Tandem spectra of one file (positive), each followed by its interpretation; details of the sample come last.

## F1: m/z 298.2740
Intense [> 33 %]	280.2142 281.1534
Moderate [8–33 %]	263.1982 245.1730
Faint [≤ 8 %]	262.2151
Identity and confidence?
Tentative composition C18H36NO2+. This scan alone may not settle the call. Some main peaks are unassigned, so the spectrum may be mixed. RT = 358 s

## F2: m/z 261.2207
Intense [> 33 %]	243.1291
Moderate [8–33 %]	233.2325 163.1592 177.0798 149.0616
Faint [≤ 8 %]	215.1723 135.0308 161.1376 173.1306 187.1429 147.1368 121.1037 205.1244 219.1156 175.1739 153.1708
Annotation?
Composition C18H29O+; not identified further. This scan alone may not settle the call. Some main peaks are unassigned, so the spectrum may be mixed. RT = 369 s

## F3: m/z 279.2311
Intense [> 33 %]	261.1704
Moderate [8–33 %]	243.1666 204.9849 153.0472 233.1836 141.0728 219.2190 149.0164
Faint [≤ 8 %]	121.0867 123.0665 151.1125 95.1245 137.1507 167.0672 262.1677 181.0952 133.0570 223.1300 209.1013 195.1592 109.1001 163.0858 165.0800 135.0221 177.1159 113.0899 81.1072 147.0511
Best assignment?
Tentative composition C18H31O2+. Another ion of the same compound would help confirm this. Some main peaks are unassigned, so the spectrum may be mixed. RT = 372 s

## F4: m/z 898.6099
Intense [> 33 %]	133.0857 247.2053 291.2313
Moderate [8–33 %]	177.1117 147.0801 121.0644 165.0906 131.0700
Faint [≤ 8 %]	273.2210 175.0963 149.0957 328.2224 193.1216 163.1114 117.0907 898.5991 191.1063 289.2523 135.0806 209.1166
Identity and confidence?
[M+NH4]+ of C45H84O16; a weak lead is CCCCCCCCCc1ccc(OCCOCCOCCOCCOCCOCCOCCOCCOCCOCCOCCOCCOCCOCCOCCO)cc1 or something close to it. Estimated probability 0.52. RT = 376 s.
Peak formulas, by exact mass: 117.0907: C6H13O2+; 121.0644: C8H9O+; 131.0700: C6H11O3+; 133.0857: C6H13O3+; 147.0801: C10H11O+; 149.0957: C10H13O+; 163.1114: C11H15O+; 165.0906: C10H13O2+; 175.0963: C8H15O4+; 177.1117: C8H17O4+; 191.1063: C12H15O2+; 193.1216: C12H17O2+; 247.2053: C17H27O+; 273.2210: C19H29O+; 289.2523: C20H33O+; 291.2313: C19H31O2+; 898.5991: precursor
Chance of each structure for C45H84O16 [M+NH4]+: CCCCCCCCCc1ccc(OCCOCCOCCOCCOCCOCCOCCOCCOCCOCCOCCOCCOCCOCCOCCO)cc1: 0.25; CCCCCC(C)(CC)c1ccc(OCCOCCOCCOCCOCCOCCOCCOCCOCCOCCOCCOCCOCCOCCOCCO)cc1: 0.04; not listed: 0.71

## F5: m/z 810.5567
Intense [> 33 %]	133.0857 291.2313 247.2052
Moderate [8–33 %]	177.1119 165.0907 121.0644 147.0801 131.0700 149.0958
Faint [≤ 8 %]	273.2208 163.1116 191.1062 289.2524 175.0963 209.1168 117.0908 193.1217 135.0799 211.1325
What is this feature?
[M+NH4]+ of C41H76O14; a weak lead is CCCCCCCCCc1ccc(OCCOCCOCCOCCOCCOCCOCCOCCOCCOCCOCCOCCOCCO)cc1 or something close to it. Class: Phenol ethers. Estimated probability 0.53. RT = 382 s.
Peak formulas, by exact mass: 117.0908: C6H13O2+; 121.0644: C8H9O+; 131.0700: C6H11O3+; 133.0857: C6H13O3+; 147.0801: C10H11O+; 149.0958: C10H13O+; 163.1116: C11H15O+; 165.0907: C10H13O2+; 175.0963: C8H15O4+; 177.1119: C8H17O4+; 191.1062: C12H15O2+; 209.1168: C12H17O3+; 247.2052: C17H27O+; 273.2208: C19H29O+; 289.2524: C20H33O+; 291.2313: C19H31O2+
Chance of each structure for C41H76O14 [M+NH4]+: CCCCCCCCCc1ccc(OCCOCCOCCOCCOCCOCCOCCOCCOCCOCCOCCOCCOCCO)cc1: 0.38; CCC(C)CCC(CC)c1ccc(OCCOCCOCCOCCOCCOCCOCCOCCOCCOCCOCCOCCOCCO)cc1: 0.06; CCCCCCC(C)(C)c1ccc(OCCOCCOCCOCCOCCOCCOCCOCCOCCOCCOCCOCCOCCO)cc1: 0.05; CCCCCC(C)(CC)c1ccc(OCCOCCOCCOCCOCCOCCOCCOCCOCCOCCOCCOCCOCCO)cc1: 0.04; not listed: 0.47

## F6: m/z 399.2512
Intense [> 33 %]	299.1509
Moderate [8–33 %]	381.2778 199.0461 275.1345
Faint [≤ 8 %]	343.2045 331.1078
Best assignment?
Tentative composition C18H40O7P+. This scan alone may not settle the call. Some main peaks are unassigned, so the spectrum may be mixed. RT = 367 s

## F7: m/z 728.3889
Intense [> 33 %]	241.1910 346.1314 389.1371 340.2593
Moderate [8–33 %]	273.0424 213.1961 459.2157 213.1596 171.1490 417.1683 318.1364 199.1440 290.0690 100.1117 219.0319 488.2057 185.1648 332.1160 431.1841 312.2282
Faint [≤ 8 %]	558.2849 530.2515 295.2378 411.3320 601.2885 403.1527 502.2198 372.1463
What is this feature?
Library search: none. No confident formula. Small ions: 171.1490 C9H19N2O+, 100.1117 C6H14N+. RT = 342 s

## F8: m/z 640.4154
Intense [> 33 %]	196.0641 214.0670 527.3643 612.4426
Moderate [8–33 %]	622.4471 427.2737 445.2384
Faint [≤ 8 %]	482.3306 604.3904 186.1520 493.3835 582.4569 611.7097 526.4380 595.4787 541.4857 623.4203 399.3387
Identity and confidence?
Composition C33H58N3O9+; not identified further. This scan alone may not settle the call. RT = 361 s

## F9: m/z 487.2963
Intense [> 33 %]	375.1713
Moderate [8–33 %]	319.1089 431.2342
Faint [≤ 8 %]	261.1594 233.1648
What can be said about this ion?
[M+H]+ of C29H43O4P; best candidate, uncertain: CC(C)(C)c1cc2c(c(C(C)(C)C)c1)OP(=O)(O)Oc1c(cc(C(C)(C)C)cc1C(C)(C)C)C2. Class: Organic phosphoric acids and derivatives. Estimated probability 0.53. RT = 378 s.
Peak formulas, by exact mass: 319.1089: C17H20O4P+; 375.1713: C21H28O4P+; 431.2342: C25H36O4P+
Chance of each structure for C29H43O4P [M+H]+: CC(C)(C)c1cc2c(c(C(C)(C)C)c1)OP(=O)(O)Oc1c(cc(C(C)(C)C)cc1C(C)(C)C)C2: 0.53; CC(C)(C)c1ccc2c(C(C)(C)C)c1Cc1c(C(C)(C)C)ccc(c1C(C)(C)C)OP(=O)(O)O2: 0.04; COP1(=O)Oc2c(cc(C(C)(C)C)cc2C(C)(C)C)-c2cc(C(C)(C)C)cc(C(C)(C)C)c2O1: 0.04; CC(C)(C)c1cc2c(c(C(C)(C)C)c1)Cc1c(cc(C(C)(C)C)cc1C(C)(C)C)OP(=O)(O)O2: 0.04; not listed: 0.35

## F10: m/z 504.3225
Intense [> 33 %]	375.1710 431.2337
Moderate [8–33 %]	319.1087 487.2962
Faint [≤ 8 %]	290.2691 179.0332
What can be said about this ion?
Tentative composition C29H47NO4P+. Estimated probability 0.59. RT = 378 s.
Peak formulas, by exact mass: 319.1087: C17H20O4P+; 375.1710: C21H28O4P+; 431.2337: C25H36O4P+; 487.2962: C29H44O4P+
Chance of each structure for C29H43O4P [M+NH4]+: CC(C)(C)c1cc2c(c(C(C)(C)C)c1)OP(=O)(O)Oc1c(cc(C(C)(C)C)cc1C(C)(C)C)C2: 0.47; not listed: 0.53

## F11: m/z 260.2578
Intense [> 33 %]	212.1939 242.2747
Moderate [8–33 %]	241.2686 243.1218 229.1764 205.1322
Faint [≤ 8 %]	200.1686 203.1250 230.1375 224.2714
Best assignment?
Tentative composition C15H34NO2+. Some main peaks are unassigned, so the spectrum may be mixed. RT = 340 s

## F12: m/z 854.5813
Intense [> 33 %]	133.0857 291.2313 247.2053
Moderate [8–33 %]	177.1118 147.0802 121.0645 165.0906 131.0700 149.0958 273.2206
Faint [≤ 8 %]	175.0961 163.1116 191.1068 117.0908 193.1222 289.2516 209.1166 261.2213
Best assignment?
[M+NH4]+ of C43H80O15; a weak lead is CCCCCCCCCc1ccc(OCCOCCOCCOCCOCCOCCOCCOCCOCCOCCOCCOCCOCCOCCO)cc1 or something close to it. Class: Phenol ethers. Estimated probability 0.52. RT = 378 s.
Peak formulas, by exact mass: 117.0908: C6H13O2+; 121.0645: C8H9O+; 131.0700: C6H11O3+; 133.0857: C6H13O3+; 147.0802: C10H11O+; 149.0958: C10H13O+; 163.1116: C11H15O+; 165.0906: C10H13O2+; 175.0961: C8H15O4+; 177.1118: C8H17O4+; 191.1068: C12H15O2+; 193.1222: C12H17O2+; 247.2053: C17H27O+; 273.2206: C19H29O+; 289.2516: C20H33O+; 291.2313: C19H31O2+
Chance of each structure for C43H80O15 [M+NH4]+: CCCCCCCCCc1ccc(OCCOCCOCCOCCOCCOCCOCCOCCOCCOCCOCCOCCOCCOCCO)cc1: 0.23; CCC(C)CCC(CC)c1ccc(OCCOCCOCCOCCOCCOCCOCCOCCOCCOCCOCCOCCOCCOCCO)cc1: 0.04; CCCCCCC(C)(C)c1ccc(OCCOCCOCCOCCOCCOCCOCCOCCOCCOCCOCCOCCOCCOCCO)cc1: 0.03; not listed: 0.70

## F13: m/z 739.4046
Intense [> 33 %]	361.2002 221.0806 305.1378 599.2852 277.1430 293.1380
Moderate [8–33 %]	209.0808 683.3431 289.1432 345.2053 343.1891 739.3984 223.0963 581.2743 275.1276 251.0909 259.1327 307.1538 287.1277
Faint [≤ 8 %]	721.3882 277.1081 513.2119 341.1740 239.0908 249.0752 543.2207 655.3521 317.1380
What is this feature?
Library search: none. Ranked ion formulas (unconfirmed): C42H59O11+ (score 0.27, explains 95%). Neutral losses: C4H8 to 683.3431. RT = 377 s

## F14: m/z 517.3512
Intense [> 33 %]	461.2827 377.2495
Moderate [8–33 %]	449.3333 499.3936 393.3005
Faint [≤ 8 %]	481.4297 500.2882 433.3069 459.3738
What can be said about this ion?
Composition C31H49O6+; not identified further. This scan alone may not settle the call. Some main peaks are unassigned, so the spectrum may be mixed. RT = 357 s

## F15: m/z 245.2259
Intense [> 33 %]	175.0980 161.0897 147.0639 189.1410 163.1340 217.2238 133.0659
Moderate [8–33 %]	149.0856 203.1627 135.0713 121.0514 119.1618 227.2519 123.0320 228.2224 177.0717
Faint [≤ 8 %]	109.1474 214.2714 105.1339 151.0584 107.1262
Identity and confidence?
Composition C18H29+; not identified further. This scan alone may not settle the call. Some main peaks are unassigned, so the spectrum may be mixed. RT = 366 s

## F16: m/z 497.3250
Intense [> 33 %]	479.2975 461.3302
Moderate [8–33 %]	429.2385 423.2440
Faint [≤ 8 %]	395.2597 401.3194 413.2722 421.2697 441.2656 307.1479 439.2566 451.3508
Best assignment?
Composition C31H45O5+; not identified further. This scan alone may not settle the call. Some main peaks are unassigned, so the spectrum may be mixed. RT = 373 s

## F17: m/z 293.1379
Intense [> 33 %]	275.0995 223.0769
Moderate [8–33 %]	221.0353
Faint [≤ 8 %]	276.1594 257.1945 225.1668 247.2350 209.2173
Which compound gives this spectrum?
Composition C16H21O5+; not identified further. This scan alone may not settle the call. Some main peaks are unassigned, so the spectrum may be mixed. RT = 376 s

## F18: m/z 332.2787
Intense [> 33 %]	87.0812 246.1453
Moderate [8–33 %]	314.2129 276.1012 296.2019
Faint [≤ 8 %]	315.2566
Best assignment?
Tentative composition C18H38NO4+. RT = 349 s

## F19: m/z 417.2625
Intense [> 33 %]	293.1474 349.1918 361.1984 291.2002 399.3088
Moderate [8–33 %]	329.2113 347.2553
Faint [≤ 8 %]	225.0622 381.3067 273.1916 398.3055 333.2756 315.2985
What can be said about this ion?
Composition C25H37O5+; not identified further. This scan alone may not settle the call. Some main peaks are unassigned, so the spectrum may be mixed. RT = 371 s

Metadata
Source given for the study: soil microbial community
Instrument: LTQ Orbitrap Velos Pro
Study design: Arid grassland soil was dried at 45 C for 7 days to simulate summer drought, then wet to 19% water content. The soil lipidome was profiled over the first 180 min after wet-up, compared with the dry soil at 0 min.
Material: arid grassland soil
Time: 180 min after wet-up
Treatment: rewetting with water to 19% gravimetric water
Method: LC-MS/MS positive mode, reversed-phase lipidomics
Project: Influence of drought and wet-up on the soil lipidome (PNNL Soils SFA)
